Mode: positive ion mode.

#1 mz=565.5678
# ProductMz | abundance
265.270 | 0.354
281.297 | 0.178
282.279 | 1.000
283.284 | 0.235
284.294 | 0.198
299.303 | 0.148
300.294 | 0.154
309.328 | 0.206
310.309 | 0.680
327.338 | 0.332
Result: Tentative composition C36H73N2O2+. Retention time: 10.9 min.

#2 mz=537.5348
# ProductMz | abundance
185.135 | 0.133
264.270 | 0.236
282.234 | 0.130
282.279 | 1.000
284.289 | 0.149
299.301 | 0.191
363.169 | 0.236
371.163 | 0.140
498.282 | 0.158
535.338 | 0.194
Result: Tentative composition C34H69N2O2+. Some main peaks are unassigned, so the spectrum may be mixed. Retention time: 10.3 min.

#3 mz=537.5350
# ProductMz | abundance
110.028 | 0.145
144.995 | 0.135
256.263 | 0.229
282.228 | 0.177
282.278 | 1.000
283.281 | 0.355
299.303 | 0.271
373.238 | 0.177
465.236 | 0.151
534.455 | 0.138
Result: Tentative composition C34H69N2O2+. Some main peaks are unassigned, so the spectrum may be mixed. Retention time: 11.3 min.

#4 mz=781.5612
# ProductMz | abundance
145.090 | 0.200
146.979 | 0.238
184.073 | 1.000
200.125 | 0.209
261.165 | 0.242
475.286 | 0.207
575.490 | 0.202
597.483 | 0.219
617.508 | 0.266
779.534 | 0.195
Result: A weak lead: PC 36:5, C44H78NO8P, [M+H]+. The selected precursor is its M+1 isotope peak. Retention time: 10.6 min.

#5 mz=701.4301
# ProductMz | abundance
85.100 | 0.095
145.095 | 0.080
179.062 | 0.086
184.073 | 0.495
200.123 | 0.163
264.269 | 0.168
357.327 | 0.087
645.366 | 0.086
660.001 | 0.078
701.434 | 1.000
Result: Precursor loses C4H8 to 645.366. Retention time: 10.9 min.

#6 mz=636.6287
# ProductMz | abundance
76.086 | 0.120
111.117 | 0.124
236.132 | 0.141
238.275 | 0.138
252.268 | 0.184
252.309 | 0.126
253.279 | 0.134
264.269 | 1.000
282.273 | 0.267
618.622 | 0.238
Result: C41H82NO3+; most likely C41H81NO3 as [M+H]+. No structure assigned. Retention time: 11.0 min.

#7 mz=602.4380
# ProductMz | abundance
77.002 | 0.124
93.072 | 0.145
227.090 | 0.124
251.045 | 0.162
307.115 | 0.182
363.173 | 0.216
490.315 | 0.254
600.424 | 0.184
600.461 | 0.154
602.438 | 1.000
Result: Tentative composition C34H61NNaO6+. This scan alone may not settle the call. Retention time: 10.3 min.

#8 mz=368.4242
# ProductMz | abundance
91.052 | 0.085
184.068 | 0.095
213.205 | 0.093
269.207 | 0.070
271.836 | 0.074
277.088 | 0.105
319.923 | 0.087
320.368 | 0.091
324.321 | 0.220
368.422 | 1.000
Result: Tentative composition C25H54N+. This scan alone may not settle the call. Retention time: 13.1 min.

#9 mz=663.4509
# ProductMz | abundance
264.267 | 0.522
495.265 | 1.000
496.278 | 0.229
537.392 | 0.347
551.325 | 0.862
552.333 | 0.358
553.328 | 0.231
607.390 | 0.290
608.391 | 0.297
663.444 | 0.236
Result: Tentatively Tris(2,4-di-tert-butylphenyl)phosphate, CC(C)(C)c1ccc(OP(=O)(Oc2ccc(C(C)(C)C)cc2C(C)(C)C)Oc2ccc(C(C)(C)C)cc2C(C)(C)C)c(C(C)(C)C)c1 or a related isomer (C42H63O4P, [M+H]+). Retention time: 12.8 min.

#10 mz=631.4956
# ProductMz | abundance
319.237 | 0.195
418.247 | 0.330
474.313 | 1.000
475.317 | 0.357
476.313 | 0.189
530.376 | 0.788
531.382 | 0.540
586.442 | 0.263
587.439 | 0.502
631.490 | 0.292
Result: Tentative composition C37H68NaO6+. This scan alone may not settle the call. Some main peaks are unassigned, so the spectrum may be mixed. Retention time: 11.8 min.

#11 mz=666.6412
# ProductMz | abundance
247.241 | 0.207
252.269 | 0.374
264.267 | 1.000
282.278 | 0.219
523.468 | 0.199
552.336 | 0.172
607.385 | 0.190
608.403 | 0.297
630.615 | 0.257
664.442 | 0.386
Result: A weak lead: Cer 42:1;O3, C42H83NO4, [M+H]+. Some main peaks are unassigned, so the spectrum may be mixed. Retention time: 10.5 min.

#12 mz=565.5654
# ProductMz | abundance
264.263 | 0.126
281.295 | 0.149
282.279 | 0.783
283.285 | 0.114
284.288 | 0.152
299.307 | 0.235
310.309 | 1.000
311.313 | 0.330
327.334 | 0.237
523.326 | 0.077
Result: [M+H]+ of C36H72N2O2; probably N-[2-(hexadecanoylamino)ethyl]octadecanamide, CCCCCCCCCCCCCCCCCC(=O)NCCNC(=O)CCCCCCCCCCCCCCC or a near isomer. Class: Fatty Acyls. Retention time: 10.2 min.
Chance of each structure for C36H72N2O2 [M+H]+: N-[2-(hexadecanoylamino)ethyl]octadecanamide, CCCCCCCCCCCCCCCCCC(=O)NCCNC(=O)CCCCCCCCCCCCCCC (0.74) | none of these (0.26)
Assigned peaks: 327.334 C20H43N2O+ | 310.309 C20H40NO+ | 299.307 C18H39N2O+ | 282.279 C18H36NO+ | 281.295 C18H37N2+

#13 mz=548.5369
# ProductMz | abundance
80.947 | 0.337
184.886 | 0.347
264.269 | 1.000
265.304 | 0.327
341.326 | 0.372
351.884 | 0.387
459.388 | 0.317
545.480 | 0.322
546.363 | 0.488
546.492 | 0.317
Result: Tentative composition C36H70NO2+. This scan alone may not settle the call. Some main peaks are unassigned, so the spectrum may be mixed. Retention time: 11.1 min.

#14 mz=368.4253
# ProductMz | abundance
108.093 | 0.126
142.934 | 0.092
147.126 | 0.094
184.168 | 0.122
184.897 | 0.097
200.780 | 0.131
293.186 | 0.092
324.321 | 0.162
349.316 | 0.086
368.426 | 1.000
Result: Tentative composition C25H54N+. This scan alone may not settle the call. Retention time: 10.9 min.

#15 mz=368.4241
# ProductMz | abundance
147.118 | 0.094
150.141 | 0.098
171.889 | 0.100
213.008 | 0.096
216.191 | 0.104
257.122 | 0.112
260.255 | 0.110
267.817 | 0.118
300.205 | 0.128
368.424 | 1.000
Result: Tentative composition C25H54N+. This scan alone may not settle the call. Retention time: 12.0 min.

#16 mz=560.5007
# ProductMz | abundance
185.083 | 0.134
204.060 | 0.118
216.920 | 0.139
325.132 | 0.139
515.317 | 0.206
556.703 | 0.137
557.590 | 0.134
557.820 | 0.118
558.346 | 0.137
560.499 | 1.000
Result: Composition C34H67NNaO3+; not identified further. This ion alone may not settle the call. Retention time: 12.5 min.

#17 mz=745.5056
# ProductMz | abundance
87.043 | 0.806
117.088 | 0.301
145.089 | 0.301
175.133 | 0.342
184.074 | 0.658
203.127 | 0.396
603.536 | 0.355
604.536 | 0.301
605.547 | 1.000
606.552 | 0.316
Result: Low-mass fragments fit 87.043 C4H7O2+. Retention time: 10.2 min.

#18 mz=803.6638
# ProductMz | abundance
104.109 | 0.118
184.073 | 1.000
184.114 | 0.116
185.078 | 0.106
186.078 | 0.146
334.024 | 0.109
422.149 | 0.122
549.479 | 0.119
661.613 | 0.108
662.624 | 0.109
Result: Tentative composition C45H92N2O7P+. Retention time: 13.3 min.
Assigned peaks: 662.624 C39H85NO4P+ | 549.479 C30H66N2O4P+ | 184.114 C13H14N+ | 184.073 C5H15NO4P+

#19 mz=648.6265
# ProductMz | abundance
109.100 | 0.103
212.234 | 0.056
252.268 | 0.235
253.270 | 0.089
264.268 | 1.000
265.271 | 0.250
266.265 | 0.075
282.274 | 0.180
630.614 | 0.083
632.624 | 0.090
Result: Probably Cer 42:2;O2, C42H81NO3, as [M+H]+. Retention time: 12.8 min.
Assigned peaks: 630.614 C42H80NO2+ | 264.268 C18H34N+ | 252.268 C17H34N+

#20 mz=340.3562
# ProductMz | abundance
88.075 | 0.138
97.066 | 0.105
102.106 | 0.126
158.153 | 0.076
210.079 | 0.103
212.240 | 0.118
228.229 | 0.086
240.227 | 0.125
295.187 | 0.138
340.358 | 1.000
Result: Tentative composition C22H46NO+. This scan alone may not settle the call. Retention time: 10.7 min.

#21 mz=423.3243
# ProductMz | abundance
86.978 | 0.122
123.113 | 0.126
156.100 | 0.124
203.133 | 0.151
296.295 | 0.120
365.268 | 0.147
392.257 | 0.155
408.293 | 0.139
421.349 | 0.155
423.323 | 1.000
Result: Tentative composition C29H43O2+. This scan alone may not settle the call. Some main peaks are unassigned, so the spectrum may be mixed. Retention time: 10.2 min.

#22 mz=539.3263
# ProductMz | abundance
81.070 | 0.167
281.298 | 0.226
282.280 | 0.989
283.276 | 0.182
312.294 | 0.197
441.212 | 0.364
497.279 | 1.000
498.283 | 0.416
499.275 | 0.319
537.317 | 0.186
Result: Tentative composition C31H49NaO4P+. This ion alone may not settle the call. Some main peaks are unassigned, so the spectrum may be mixed. Retention time: 10.3 min.

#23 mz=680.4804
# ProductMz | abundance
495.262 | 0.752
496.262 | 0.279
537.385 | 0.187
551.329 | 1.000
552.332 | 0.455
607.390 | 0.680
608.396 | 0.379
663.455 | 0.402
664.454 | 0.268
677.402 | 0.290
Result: Tentative composition C42H67NO4P+. Class: Organic phosphoric acids and derivatives. Retention time: 12.8 min.
Assigned peaks: 664.454 C41H63NO4P+ | 663.455 C42H64O4P+ | 607.390 C38H56O4P+ | 551.329 C34H48O4P+ | 496.262 C29H39NO4P+ | 495.262 C30H40O4P+

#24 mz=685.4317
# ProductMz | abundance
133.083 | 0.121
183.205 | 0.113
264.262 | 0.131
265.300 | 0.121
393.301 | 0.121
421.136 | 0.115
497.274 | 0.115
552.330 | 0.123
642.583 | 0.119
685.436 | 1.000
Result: Composition C42H63NaO4P+; not identified further. This ion alone may not settle the call. Retention time: 12.8 min.

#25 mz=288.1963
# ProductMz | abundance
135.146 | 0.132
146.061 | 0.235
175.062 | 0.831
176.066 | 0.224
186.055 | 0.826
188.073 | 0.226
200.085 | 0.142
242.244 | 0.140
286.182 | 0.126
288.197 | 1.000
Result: Composition C18H26NO2+; not identified further. Retention time: 12.5 min.

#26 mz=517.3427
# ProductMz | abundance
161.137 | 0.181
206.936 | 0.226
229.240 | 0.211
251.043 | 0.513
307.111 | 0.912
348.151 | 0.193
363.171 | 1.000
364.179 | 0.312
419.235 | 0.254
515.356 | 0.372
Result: Composition C31H50O4P+; not identified further. This scan alone may not settle the call. Retention time: 10.3 min.

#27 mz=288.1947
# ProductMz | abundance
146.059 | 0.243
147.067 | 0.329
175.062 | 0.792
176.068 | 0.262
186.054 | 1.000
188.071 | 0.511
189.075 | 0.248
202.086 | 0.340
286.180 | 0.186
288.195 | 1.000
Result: Tentative composition C18H26NO2+. Retention time: 10.4 min.

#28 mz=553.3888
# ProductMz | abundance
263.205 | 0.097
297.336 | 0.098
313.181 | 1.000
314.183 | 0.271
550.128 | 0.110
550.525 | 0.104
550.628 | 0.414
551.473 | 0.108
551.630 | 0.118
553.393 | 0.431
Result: Tentative composition C30H58NaO5S+. This scan alone may not settle the call. Retention time: 10.9 min.

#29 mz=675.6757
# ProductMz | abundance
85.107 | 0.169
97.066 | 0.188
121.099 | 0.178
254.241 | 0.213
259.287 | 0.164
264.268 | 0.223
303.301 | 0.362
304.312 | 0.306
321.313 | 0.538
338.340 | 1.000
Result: Composition C44H87N2O2+; not identified further. This scan alone may not settle the call. Retention time: 9.9 min.

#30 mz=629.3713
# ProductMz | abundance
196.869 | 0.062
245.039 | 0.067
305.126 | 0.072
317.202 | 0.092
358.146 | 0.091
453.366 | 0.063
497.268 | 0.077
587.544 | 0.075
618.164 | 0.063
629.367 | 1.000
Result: Tentative composition C38H55NaO4P+. This ion alone may not settle the call. Retention time: 11.5 min.

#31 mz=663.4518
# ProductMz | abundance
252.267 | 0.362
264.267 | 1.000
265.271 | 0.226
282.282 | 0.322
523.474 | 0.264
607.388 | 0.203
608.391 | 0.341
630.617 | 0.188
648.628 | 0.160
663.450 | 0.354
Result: Composition C42H64O4P+; not identified further. This scan alone may not settle the call. Some main peaks are unassigned, so the spectrum may be mixed. Retention time: 10.0 min.

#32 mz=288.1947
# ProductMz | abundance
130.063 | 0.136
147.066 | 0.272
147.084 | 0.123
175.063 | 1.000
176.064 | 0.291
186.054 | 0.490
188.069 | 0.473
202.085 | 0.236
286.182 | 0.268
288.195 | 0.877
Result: Tentative composition C18H26NO2+. Retention time: 10.9 min.

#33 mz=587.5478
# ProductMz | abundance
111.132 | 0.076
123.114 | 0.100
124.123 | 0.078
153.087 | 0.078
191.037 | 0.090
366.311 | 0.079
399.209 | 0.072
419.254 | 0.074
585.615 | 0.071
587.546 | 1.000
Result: Composition C36H72N2NaO2+; not identified further. This ion alone may not settle the call. Retention time: 10.4 min.

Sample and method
Source given for the study: Homo sapiens
Mass spectrometer: maXis
Study design: Cystic fibrosis bacterial and fungal isolates were grown in artificial sputum medium in plate format and profiled by LC-MS/MS. The design is a collection of isolates with blanks and mixed-culture controls, not a designed comparison.
Preparation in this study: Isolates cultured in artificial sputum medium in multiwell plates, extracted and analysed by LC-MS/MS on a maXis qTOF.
Medium: artificial sputum medium
Material: culture
Dataset: CF Strains ASM Media
Repository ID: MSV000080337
